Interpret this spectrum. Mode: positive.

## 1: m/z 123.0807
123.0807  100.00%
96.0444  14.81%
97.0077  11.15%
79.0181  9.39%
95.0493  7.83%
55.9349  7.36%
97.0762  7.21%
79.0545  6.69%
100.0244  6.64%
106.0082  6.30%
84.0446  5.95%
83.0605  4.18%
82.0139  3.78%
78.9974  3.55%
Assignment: Ion C8H11O+, likely [M+H]+ of C8H10O; structure open. Observed at 9.2 min.

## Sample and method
Species: Homo sapiens
Instrument: Q Exactive
Study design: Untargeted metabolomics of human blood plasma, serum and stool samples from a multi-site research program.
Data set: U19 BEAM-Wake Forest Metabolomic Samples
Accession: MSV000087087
